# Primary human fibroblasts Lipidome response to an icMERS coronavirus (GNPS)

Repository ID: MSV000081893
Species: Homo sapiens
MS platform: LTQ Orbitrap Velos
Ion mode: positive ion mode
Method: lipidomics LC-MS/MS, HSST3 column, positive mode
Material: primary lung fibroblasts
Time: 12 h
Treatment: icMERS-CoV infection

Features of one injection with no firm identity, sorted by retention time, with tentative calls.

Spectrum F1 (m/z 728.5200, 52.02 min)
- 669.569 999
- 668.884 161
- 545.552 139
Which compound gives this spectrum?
Composition C38H76NNaO8P+; not identified further. This scan alone may not settle the call. Much of the strong signal is not assigned to this ion.

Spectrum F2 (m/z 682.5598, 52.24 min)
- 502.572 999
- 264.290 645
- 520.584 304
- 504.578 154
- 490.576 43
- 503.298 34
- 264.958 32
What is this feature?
Composition C40H76NO7+; not identified further. This scan alone may not settle the call.

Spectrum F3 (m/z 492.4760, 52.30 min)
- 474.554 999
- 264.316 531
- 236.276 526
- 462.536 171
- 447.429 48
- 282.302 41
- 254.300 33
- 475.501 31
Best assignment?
Composition C32H62NO2+; not identified further. This scan alone may not settle the call. Much of the strong signal is not assigned to this ion.

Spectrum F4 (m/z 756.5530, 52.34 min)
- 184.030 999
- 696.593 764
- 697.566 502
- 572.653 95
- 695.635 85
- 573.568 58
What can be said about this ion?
Ion formula probably C42H79NO8P+. This scan alone may not settle the call.

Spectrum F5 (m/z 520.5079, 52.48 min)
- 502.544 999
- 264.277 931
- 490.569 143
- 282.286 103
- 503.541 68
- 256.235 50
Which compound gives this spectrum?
Composition C34H66NO2+; not identified further. This scan alone may not settle the call. Much of the strong signal is not assigned to this ion.

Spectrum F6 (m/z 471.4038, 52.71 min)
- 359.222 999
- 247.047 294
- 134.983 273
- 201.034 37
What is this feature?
Composition C28H55O5+; not identified further. This scan alone may not settle the call. Much of the strong signal is not assigned to this ion.

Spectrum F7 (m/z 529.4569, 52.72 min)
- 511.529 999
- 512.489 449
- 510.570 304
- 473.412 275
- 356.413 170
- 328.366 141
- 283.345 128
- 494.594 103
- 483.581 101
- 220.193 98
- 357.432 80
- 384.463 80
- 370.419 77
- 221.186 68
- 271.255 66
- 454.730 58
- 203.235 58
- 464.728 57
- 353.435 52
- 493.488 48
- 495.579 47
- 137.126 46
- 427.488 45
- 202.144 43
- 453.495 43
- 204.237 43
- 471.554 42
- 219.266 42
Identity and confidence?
Ion formula probably C30H61N2O5+. Another ion of the same compound would help confirm this.

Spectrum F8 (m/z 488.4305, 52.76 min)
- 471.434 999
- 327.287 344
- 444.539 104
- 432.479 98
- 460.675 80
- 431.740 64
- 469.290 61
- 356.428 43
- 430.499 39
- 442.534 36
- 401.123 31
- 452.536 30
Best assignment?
Ion formula probably C28H58NO5+. Much of the strong signal is not assigned to this ion.

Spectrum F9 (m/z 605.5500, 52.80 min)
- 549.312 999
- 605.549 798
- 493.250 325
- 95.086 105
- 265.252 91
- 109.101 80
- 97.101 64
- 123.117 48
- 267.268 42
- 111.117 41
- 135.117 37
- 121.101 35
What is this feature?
Ion formula probably C39H73O4+.

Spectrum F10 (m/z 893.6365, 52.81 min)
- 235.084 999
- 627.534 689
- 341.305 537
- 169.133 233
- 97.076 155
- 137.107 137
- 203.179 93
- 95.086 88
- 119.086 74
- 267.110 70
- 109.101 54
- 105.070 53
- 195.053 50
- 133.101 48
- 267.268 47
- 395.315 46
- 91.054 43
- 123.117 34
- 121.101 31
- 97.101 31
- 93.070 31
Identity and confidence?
Fragments with one fitting formula: 137.107 C8H13N2+, 119.086 C9H11+, 109.101 C8H13+, 105.070 C8H9+, 97.076 C5H9N2+, 95.086 C7H11+. No formula scored well. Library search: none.

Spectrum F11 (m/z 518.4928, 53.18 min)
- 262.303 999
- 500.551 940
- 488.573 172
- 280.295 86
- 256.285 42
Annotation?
Composition C34H64NO2+; not identified further. This scan alone may not settle the call. Much of the strong signal is not assigned to this ion.

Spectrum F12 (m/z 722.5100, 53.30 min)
- 364.299 999
- 359.300 328
- 184.072 324 <C5H15NO4P+>
- 704.620 199
- 597.582 89
- 362.295 70
- 185.058 64
- 598.592 52
Which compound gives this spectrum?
Composition C41H73NO7P+; not identified further. Likely class: Glycerophospholipids. This scan alone may not settle the call. Confidence 0.94.

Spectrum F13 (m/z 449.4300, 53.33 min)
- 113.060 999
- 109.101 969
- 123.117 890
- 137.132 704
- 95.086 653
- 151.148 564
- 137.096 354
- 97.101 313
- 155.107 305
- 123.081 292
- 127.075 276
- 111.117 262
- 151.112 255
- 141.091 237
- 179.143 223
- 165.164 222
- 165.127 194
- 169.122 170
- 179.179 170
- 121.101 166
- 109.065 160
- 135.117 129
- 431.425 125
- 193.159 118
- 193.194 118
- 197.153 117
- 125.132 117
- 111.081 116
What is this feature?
Fragments with one fitting formula: 165.164 C12H21+, 151.148 C11H19+, 137.132 C10H17+, 135.117 C10H15+, 125.132 C9H17+, 123.117 C9H15+, 121.101 C9H13+, 111.117 C8H15+, 109.101 C8H13+, 97.101 C7H13+, 95.086 C7H11+. No formula scored well. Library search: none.

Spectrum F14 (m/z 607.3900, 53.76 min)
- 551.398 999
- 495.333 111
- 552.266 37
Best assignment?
C38H56O4P+; most likely C38H55O4P as [M+H]+. No structure assigned. This scan alone may not settle the call. Confidence 0.75.
Structure candidates for C38H55O4P [M+H]+, most likely first: CC(C)(C)c1ccc(OP(=O)(Oc2ccc(C(C)(C)C)cc2C(C)(C)C)Oc2ccc(C(C)(C)C)cc2C(C)(C)C)cc1 (in silico): 11%; (2-tert-butylphenyl) bis(2,4-ditert-butylphenyl) phosphate, CC(C)(C)c1ccc(OP(=O)(Oc2ccccc2C(C)(C)C)Oc2ccc(C(C)(C)C)cc2C(C)(C)C)c(C(C)(C)C)c1: 5%; something else: 84%

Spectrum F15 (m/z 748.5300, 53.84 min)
- 390.277 999
- 184.036 315 <C4H11NO5P+>
- 359.274 243
- 730.625 220
- 388.297 113
- 185.023 69
Best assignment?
Ion formula probably C43H75NO7P+. Likely class: Glycerophospholipids. This scan alone may not settle the call. Confidence 0.85.

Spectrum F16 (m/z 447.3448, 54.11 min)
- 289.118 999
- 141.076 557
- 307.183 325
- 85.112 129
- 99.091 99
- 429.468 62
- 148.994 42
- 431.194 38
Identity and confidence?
Ion formula probably C28H47O4+. This scan alone may not settle the call. Much of the strong signal is not assigned to this ion.

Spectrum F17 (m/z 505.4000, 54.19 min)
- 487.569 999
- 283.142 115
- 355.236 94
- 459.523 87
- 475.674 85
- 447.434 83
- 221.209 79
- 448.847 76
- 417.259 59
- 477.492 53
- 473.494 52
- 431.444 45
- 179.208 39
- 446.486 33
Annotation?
Ion formula probably C30H53N2O4+. This scan alone may not settle the call. Much of the strong signal is not assigned to this ion.

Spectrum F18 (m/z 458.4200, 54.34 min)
- 241.215 999 <C15H29O2+>
- 109.101 181 <C8H13+>
- 95.085 170 <C7H11+>
- 149.059 165
- 386.341 154
- 229.159 146
- 230.162 123
- 190.122 89
- 204.137 88
- 201.127 84
- 440.427 79
- 135.080 70 <C9H11O+>
- 414.372 67
- 202.129 65
- 123.116 64 <C9H15+>
- 177.089 63
- 187.112 63
- 401.395 59
- 309.279 57
- 400.363 55
- 403.197 55
- 184.070 54
- 107.085 51 <C8H11+>
- 121.101 50 <C9H13+>
- 161.094 48
- 149.096 48 <C10H13O+>
- 121.064 47 <C8H9O+>
- 427.197 45
Which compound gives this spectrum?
C27H56NO4+; most likely C27H52O4 as [M+NH4]+. No structure assigned. Likely class: Fatty Acyls. Confidence 0.81.
Structure candidates for C27H52O4 [M+NH4]+, most likely first: 2-dodecanoyloxypropyl dodecanoate, CCCCCCCCCCCC(=O)OCC(C)OC(=O)CCCCCCCCCCC: 30%; 3-dodecanoyloxypropyl dodecanoate, CCCCCCCCCCCC(=O)OCCCOC(=O)CCCCCCCCCCC: 7%; something else: 63%

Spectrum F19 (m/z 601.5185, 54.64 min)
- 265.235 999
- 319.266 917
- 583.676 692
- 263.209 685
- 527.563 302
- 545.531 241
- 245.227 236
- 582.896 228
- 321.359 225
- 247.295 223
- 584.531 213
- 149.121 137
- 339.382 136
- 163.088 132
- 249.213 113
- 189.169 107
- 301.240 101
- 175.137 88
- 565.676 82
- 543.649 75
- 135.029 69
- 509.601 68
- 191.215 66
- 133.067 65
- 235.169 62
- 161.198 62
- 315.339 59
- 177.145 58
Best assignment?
Ion formula probably C39H69O4+.
